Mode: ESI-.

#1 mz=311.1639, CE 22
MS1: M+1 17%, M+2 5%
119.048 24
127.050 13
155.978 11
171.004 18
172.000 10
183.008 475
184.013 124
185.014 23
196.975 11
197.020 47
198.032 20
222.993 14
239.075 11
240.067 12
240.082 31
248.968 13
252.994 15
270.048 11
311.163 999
Formula candidates: C20H23O3-, score 0.38. Elutes at 21.2 min.

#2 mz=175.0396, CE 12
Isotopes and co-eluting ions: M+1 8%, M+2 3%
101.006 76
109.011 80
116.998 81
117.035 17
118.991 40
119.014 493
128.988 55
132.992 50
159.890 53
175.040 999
The ion is C10H7O3-. A better scan would help confirm this. Elutes at 21.2 min.

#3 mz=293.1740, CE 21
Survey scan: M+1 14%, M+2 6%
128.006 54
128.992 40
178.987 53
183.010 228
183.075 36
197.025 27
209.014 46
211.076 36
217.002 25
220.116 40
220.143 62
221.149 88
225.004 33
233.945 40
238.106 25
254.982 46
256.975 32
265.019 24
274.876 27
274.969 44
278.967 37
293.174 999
Best ion formula, uncertain: C17H25O4-. Elutes at 21.2 min.

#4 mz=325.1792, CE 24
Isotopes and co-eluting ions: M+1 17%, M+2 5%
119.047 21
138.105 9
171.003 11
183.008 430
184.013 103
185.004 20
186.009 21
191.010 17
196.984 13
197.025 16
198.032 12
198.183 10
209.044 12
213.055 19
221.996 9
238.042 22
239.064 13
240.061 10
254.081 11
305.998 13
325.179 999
Likely iron adduct ion: FeC12H33N2O4-. Elutes at 21.4 min.

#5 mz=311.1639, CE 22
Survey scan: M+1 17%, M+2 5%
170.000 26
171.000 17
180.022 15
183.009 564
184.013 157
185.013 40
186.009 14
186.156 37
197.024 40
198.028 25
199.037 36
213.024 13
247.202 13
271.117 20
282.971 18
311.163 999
Unassigned. Elutes at 21.4 min.

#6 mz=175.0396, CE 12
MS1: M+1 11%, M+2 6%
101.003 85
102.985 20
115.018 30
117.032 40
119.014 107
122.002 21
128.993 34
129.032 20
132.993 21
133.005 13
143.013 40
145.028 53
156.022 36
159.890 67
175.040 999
The ion is C10H7O3-. A better scan would help confirm this. Elutes at 21.4 min.

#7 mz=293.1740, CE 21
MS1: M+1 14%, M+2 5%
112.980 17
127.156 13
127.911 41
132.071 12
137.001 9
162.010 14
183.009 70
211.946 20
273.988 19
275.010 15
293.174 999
Best ion formula, uncertain: C17H25O4-. Elutes at 21.6 min.

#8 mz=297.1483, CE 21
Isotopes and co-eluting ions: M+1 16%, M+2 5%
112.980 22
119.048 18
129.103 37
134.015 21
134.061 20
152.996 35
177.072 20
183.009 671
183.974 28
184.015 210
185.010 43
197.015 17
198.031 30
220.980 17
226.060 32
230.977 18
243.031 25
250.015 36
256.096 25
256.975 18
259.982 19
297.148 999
Best ion formula, uncertain: C19H21O3-. A better scan would help confirm this. Elutes at 21.6 min.

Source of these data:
Organism or sample type: Homo sapiens
Acquired on: Agilent 6550 QTOF
Sample: material: follicular fluid; clinical group: unexplained infertility; method: HILIC negative mode; fertility status: UI; sample source: Follicular fluid
Study: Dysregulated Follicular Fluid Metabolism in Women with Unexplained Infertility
